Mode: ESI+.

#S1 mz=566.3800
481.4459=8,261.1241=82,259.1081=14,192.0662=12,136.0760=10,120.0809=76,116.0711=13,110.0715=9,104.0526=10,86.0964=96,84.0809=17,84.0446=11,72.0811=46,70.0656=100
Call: Candidate ion formulas, none certain: C30H52N3O7+, score 0.81. The first would be C30H51N3O7 as [M+H]+. Assuming C30H52N3O7+: peaks explained: 261.1241 C14H17N2O3+, 259.1081 C14H15N2O3+, 192.0662 C10H10NO3+, 136.0760 C8H10NO+, 120.0809 C8H10N+, 116.0711 C5H10NO2+, 110.0715 C5H8N3+, 86.0964 C5H12N+, 84.0809 C5H10N+, 84.0446 C4H6NO+, 72.0811 C4H10N+, 70.0656 C4H8N+. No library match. Observed at 4.1 min.

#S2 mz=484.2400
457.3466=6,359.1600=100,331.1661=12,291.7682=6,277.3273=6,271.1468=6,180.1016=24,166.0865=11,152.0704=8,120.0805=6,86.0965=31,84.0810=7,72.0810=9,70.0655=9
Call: Low-mass fragments fit 120.0805 C8H10N+, 86.0965 C5H12N+, 84.0810 C5H10N+, 72.0810 C4H10N+, 70.0655 C4H8N+. Possible markers: 86.0965 (leucine or isoleucine immonium). Formula: undetermined. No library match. Observed at 4.2 min.

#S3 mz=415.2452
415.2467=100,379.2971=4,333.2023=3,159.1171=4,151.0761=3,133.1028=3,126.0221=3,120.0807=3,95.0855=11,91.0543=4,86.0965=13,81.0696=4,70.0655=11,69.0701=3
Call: Low-mass fragments fit 159.1171 C12H15+, 151.0761 C9H11O2+, 120.0807 C8H10N+, 95.0855 C7H11+, 91.0543 C7H7+, 86.0965 C5H12N+, 81.0696 C6H9+, 70.0655 C4H8N+, 69.0701 C5H9+. Possible markers: 120.0807 (phenylalanine immonium), 91.0543 (benzyl or tropylium), 86.0965 (leucine or isoleucine immonium). Candidate ion formulas, none certain: C21H39N2O2S2+, score 0.12. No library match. Observed at 4.2 min.

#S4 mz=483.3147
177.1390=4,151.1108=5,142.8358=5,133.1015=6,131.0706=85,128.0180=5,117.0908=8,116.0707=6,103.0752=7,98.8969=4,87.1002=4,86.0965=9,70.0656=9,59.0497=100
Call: Low-mass fragments fit 133.1015 C10H13+, 131.0706 C6H11O3+, 116.0707 C5H10NO2+, 86.0965 C5H12N+, 70.0656 C4H8N+, 59.0497 C3H7O+. Formula: undetermined. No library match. Observed at 4.3 min.

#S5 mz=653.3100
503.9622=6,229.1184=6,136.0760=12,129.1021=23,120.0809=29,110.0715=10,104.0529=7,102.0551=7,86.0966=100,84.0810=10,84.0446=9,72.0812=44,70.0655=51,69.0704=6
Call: Low-mass fragments fit 136.0760 C8H10NO+, 120.0809 C8H10N+, 110.0715 C5H8N3+, 102.0551 C4H8NO2+, 86.0966 C5H12N+, 84.0810 C5H10N+, 84.0446 C4H6NO+, 72.0812 C4H10N+, 70.0655 C4H8N+, 69.0704 C5H9+. Possible markers: 120.0809 (phenylalanine immonium), 86.0966 (leucine or isoleucine immonium), 70.0655 (proline immonium). Formula: undetermined. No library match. Observed at 4.4 min.

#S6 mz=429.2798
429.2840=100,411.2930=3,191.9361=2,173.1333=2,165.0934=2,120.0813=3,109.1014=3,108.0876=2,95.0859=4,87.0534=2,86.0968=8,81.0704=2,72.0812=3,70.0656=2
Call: Low-mass fragments fit 173.1333 C13H17+, 120.0813 C8H10N+, 109.1014 C8H13+, 95.0859 C7H11+, 86.0968 C5H12N+, 81.0704 C6H9+, 72.0812 C4H10N+, 70.0656 C4H8N+. Possible markers: 120.0813 (phenylalanine immonium), 86.0968 (leucine or isoleucine immonium), 70.0656 (proline immonium). Formula: undetermined. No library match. Observed at 4.4 min.

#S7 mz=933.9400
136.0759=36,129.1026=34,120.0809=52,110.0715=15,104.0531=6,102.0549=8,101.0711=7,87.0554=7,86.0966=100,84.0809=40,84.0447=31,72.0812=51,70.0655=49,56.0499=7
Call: Low-mass fragments fit 136.0759 C8H10NO+, 129.1026 C6H13N2O+, 120.0809 C8H10N+, 110.0715 C5H8N3+, 102.0549 C4H8NO2+, 101.0711 C4H9N2O+, 87.0554 C3H7N2O+, 86.0966 C5H12N+, 84.0809 C5H10N+, 84.0447 C4H6NO+, 72.0812 C4H10N+, 70.0655 C4H8N+, 56.0499 C3H6N+. Possible markers: 136.0759 (tyrosine immonium), 120.0809 (phenylalanine immonium), 86.0966 (leucine or isoleucine immonium). Formula: undetermined. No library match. Observed at 4.8 min.

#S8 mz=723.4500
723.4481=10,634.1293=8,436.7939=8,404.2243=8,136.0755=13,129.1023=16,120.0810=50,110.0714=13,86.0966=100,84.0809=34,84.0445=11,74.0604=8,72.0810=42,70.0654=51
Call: Low-mass fragments fit 129.1023 C6H13N2O+, 120.0810 C8H10N+, 110.0714 C5H8N3+, 86.0966 C5H12N+, 84.0809 C5H10N+, 84.0445 C4H6NO+, 74.0604 C3H8NO+, 72.0810 C4H10N+, 70.0654 C4H8N+. Possible markers: 120.0810 (phenylalanine immonium), 86.0966 (leucine or isoleucine immonium), 84.0809 (lysine or pipecolate immonium). Formula: undetermined. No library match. Observed at 5.3 min.

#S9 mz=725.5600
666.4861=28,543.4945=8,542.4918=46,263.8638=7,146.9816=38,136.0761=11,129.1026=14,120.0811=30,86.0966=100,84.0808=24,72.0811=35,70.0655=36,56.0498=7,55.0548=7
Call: Losses from the precursor: C3H9N to 666.4861. Low-mass fragments fit 136.0761 C8H10NO+, 129.1026 C6H13N2O+, 120.0811 C8H10N+, 86.0966 C5H12N+, 84.0808 C5H10N+, 72.0811 C4H10N+, 70.0655 C4H8N+, 56.0498 C3H6N+, 55.0548 C4H7+. Possible markers: 120.0811 (phenylalanine immonium), 86.0966 (leucine or isoleucine immonium), 84.0808 (lysine or pipecolate immonium). Formula: undetermined. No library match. Observed at 5.8 min.

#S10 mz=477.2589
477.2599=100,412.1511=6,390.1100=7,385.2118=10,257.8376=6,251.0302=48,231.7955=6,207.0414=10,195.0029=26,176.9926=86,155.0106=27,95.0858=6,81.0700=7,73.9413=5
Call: A weak lead: LPG O-15:1, C21H43O8P, [M+Na]+. Estimated probability 0.57. Observed at 6.3 min.
Peak assignments: 477.2599: C21H43NaO8P+ precursor; 385.2118: C18H35NaO5P+ loss of C3H8O3; 251.0302: C6H13NaO7P+; 195.0029: C3H9NaO6P+; 176.9926: C3H7NaO5P+; 95.0858: C7H11+; 81.0700: C6H9+

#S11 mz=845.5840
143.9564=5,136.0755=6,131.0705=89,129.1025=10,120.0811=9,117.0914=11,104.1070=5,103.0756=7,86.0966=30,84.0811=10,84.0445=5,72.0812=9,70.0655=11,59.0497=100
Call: Low-mass fragments fit 131.0705 C6H11O3+, 129.1025 C6H13N2O+, 120.0811 C8H10N+, 117.0914 C6H13O2+, 104.1070 C5H14NO+, 103.0756 C5H11O2+, 86.0966 C5H12N+, 84.0811 C5H10N+, 84.0445 C4H6NO+, 72.0812 C4H10N+, 70.0655 C4H8N+, 59.0497 C3H7O+. Possible markers: 86.0966 (leucine or isoleucine immonium). Formula: undetermined. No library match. Observed at 6.4 min.

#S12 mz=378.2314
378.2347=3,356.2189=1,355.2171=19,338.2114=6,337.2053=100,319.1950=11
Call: Candidate ion formulas, none certain: C18H36NO5S+, score 0.15. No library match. Observed at 6.4 min.

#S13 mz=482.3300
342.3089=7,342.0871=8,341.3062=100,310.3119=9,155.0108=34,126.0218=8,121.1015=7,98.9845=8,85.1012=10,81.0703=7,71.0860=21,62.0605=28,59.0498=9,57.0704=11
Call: Best ion formula, uncertain: C27H48NO4S+. The call may need more than this one scan. Estimated probability 0.66. Observed at 6.7 min.
Ranked candidates for C27H47NO4S [M+H]+: CC(CCC(=O)NCCS(C)=O)C1CCC2C3C(O)CC4CC(O)CCC4(C)C3CCC12C, p=0.14; CC(CCC(=O)NCCS(C)=O)C1CCC2C3CCC4CC(O)CCC4(C)C3CC(O)C12C, p=0.09; CC(CCC(=O)NCCS(C)=O)C1CCC2C3CC(O)C4CC(O)CCC4(C)C3CCC12C (in silico), p=0.03; not listed, p=0.74
Peak assignments: 341.3062: C21H41O3+ loss of C6H7NOS; 310.3119: C20H40NO+ loss of C7H8O3S; 126.0218: C2H8NO3S+; 121.1015: C9H13+; 85.1012: C6H13+; 81.0703: C6H9+; 71.0860: C5H11+; 62.0605: C2H8NO+; 59.0498: C3H7O+; 57.0704: C4H9+

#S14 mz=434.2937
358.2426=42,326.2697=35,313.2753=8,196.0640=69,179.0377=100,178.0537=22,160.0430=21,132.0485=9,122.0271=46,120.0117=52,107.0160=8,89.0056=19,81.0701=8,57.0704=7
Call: [M+H]+ of C22H43NO5S; a weak lead is CCCCCCCCCCCCCCCC(=O)NC(CSCC(O)CO)C(=O)O or something close to it. Estimated probability 0.51. Observed at 6.8 min.
Ranked candidates for C22H43NO5S [M+H]+: CCCCCCCCCCCCCCCC(=O)NC(CSCC(O)CO)C(=O)O, p=0.51; CCCCCCCCCCCCCCCC(=O)NC(CSC(CO)CO)C(=O)O, p=0.09; not listed, p=0.40
Peak assignments: 358.2426: C19H36NO3S+ loss of C3H8O2; 326.2697: C19H36NO3+ loss of C3H8O2S; 313.2753: C19H37O3+ loss of C3H7NO2S; 196.0640: C6H14NO4S+; 179.0377: C6H11O4S+; 178.0537: C6H12NO3S+; 160.0430: C6H10NO2S+; 132.0485: C5H10NOS+; 122.0271: C3H8NO2S+; 120.0117: C3H6NO2S+; 107.0160: C3H7O2S+; 89.0056: C3H5OS+; 81.0701: C6H9+; 57.0704: C4H9+

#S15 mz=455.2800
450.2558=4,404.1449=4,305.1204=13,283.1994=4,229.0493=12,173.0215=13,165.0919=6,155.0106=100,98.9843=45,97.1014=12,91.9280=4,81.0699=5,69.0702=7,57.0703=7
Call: Low-mass fragments fit 165.0919 C10H13O2+, 97.1014 C7H13+, 69.0702 C5H9+, 57.0703 C4H9+. Formula: undetermined. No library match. Observed at 6.8 min.

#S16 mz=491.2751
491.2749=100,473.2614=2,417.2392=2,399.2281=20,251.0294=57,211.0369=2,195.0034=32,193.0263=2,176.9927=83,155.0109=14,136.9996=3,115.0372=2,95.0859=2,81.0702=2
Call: A weak lead: LPG O-16:1, C22H45O8P, [M+Na]+. Estimated probability 0.70. Observed at 6.9 min.
Peak assignments: 491.2749: C22H45NaO8P+ precursor; 251.0294: C6H13NaO7P+; 195.0034: C3H9NaO6P+; 176.9927: C3H7NaO5P+

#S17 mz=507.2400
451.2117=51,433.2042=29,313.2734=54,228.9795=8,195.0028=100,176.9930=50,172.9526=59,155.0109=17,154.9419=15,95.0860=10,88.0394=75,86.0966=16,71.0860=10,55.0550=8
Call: Low-mass fragments fit 95.0860 C7H11+, 88.0394 C3H6NO2+, 86.0966 C5H12N+, 71.0860 C5H11+, 55.0550 C4H7+. Possible markers: 86.0966 (leucine or isoleucine immonium). Formula: undetermined. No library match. Observed at 6.9 min.

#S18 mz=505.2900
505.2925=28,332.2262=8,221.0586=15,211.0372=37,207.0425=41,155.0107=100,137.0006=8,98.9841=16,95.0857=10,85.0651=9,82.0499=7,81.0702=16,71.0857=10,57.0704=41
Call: Best ion formula, uncertain: C23H47NaO8P+. Another ion of the same compound would help confirm this. Estimated probability 0.65. Observed at 7.0 min.
Peak assignments: 505.2925: C23H47NaO8P+ precursor; 95.0857: C7H11+; 85.0651: C5H9O+; 81.0702: C6H9+; 71.0857: C5H11+; 57.0704: C4H9+

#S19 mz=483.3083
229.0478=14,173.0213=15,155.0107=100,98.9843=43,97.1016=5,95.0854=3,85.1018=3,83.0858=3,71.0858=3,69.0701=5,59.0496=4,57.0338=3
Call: A weak lead: LPG O-17:1, C23H47O8P, [M+H]+. Estimated probability 0.55. Observed at 7.3 min.
Peak assignments: 229.0478: C6H14O7P+; 173.0213: C3H10O6P+; 155.0107: C3H8O5P+; 98.9843: H4O4P+; 97.1016: C7H13+; 69.0701: C5H9+; 59.0496: C3H7O+

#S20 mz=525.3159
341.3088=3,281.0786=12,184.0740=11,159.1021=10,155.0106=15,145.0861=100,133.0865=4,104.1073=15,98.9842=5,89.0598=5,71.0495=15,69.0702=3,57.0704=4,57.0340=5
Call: Best ion formula, uncertain: C25H50O9P+. Observed at 7.5 min.
Peak assignments: 281.0786: C10H18O7P+; 184.0740: C9H12O4+•; 159.1021: C8H15O3+; 155.0106: C3H8O5P+; 145.0861: C7H13O3+; 133.0865: C6H13O3+; 98.9842: H4O4P+; 89.0598: C4H9O2+; 71.0495: C4H7O+; 57.0340: C3H5O+

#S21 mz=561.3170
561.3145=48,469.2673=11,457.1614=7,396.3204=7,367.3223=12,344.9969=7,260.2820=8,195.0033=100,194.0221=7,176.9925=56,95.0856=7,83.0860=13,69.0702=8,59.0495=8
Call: C26H51NaO9P+; most likely C26H51O9P as [M+Na]+. No structure assigned. Estimated probability 0.93. Observed at 7.7 min.
Peak assignments: 561.3145: C26H51NaO9P+ precursor; 367.3223: C23H43O3+ loss of C3H8NaO6P; 195.0033: C3H9NaO6P+; 176.9925: C3H7NaO5P+; 95.0856: C7H11+; 83.0860: C6H11+; 69.0702: C5H9+; 59.0495: C3H7O+

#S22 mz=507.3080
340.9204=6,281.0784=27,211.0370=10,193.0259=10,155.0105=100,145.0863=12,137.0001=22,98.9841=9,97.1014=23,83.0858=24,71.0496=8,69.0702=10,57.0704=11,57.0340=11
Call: Best ion formula, uncertain: C25H48O8P+. Estimated probability 0.64. Observed at 7.9 min.
Peak assignments: 281.0784: C10H18O7P+; 211.0370: C6H12O6P+; 193.0259: C6H10O5P+; 155.0105: C3H8O5P+; 145.0863: C7H13O3+; 137.0001: C3H6O4P+; 98.9841: H4O4P+; 97.1014: C7H13+; 83.0858: C6H11+; 71.0496: C4H7O+; 69.0702: C5H9+; 57.0704: C4H9+; 57.0340: C3H5O+

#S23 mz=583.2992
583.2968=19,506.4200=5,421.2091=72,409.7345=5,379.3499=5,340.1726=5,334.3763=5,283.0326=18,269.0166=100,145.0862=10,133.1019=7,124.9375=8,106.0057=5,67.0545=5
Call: Low-mass fragments fit 145.0862 C7H13O3+, 133.1019 C10H13+. Candidate ion formulas, none certain: C25H48N2O11P+, score 0.37. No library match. Observed at 7.9 min.

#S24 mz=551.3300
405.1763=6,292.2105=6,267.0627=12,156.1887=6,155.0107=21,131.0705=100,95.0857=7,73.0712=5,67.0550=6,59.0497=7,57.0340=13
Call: Low-mass fragments fit 131.0705 C6H11O3+, 95.0857 C7H11+, 67.0550 C5H7+, 59.0497 C3H7O+, 57.0340 C3H5O+. Candidate ion formulas, none certain: C27H48N2NaO8+, score 0.25. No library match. Observed at 8.0 min.

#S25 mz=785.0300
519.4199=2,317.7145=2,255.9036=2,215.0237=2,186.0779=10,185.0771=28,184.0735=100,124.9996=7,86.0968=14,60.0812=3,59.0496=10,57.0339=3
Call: Low-mass fragments fit 86.0968 C5H12N+, 59.0496 C3H7O+. Formula: undetermined. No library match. Observed at 8.1 min.

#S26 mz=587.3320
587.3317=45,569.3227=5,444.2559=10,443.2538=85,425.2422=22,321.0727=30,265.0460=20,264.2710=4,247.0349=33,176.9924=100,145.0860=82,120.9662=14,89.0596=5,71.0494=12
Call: Best ion formula, uncertain: C28H53NaO9P+. Observed at 8.2 min.
Peak assignments: 587.3317: C28H53NaO9P+ precursor; 569.3227: C28H51NaO8P+ loss of H2O; 443.2538: C21H41NaO6P+ loss of C7H12O3; 425.2422: C21H39NaO5P+ loss of C7H14O4; 265.0460: C7H15NaO7P+; 247.0349: C7H13NaO6P+; 176.9924: C3H7NaO5P+; 145.0860: C7H13O3+; 89.0596: C4H9O2+; 71.0494: C4H7O+

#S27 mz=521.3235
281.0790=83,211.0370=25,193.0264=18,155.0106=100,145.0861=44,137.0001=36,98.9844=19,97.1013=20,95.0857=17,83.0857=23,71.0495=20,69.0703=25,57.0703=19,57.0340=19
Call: Best ion formula, uncertain: C26H50O8P+. Another ion of the same compound would help confirm this. Estimated probability 0.50. Observed at 8.3 min.
Peak assignments: 281.0790: C10H18O7P+; 211.0370: C6H12O6P+; 193.0264: C6H10O5P+; 155.0106: C3H8O5P+; 145.0861: C7H13O3+; 137.0001: C3H6O4P+; 98.9844: H4O4P+; 97.1013: C7H13+; 95.0857: C7H11+; 83.0857: C6H11+; 71.0495: C4H7O+; 69.0703: C5H9+; 57.0703: C4H9+; 57.0340: C3H5O+

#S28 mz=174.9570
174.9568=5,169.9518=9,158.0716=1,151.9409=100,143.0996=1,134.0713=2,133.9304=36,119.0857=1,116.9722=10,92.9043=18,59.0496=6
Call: Likely inorganic or metal-containing ion. Estimated probability 0.80. Observed at 8.3 min.

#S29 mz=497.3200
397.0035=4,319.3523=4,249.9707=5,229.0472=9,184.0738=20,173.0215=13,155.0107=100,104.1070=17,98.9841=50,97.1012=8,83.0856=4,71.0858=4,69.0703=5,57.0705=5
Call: Low-mass fragments fit 104.1070 C5H14NO+, 97.1012 C7H13+, 57.0705 C4H9+. Possible markers: 104.1070 (choline). Formula: undetermined. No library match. Observed at 8.3 min.

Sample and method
Organism: Mus musculus
MS platform: Q Exactive
Method: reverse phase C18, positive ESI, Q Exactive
Extract: methanol-water (1:1)
Study: ABX 3D Mouse Plates 1-16
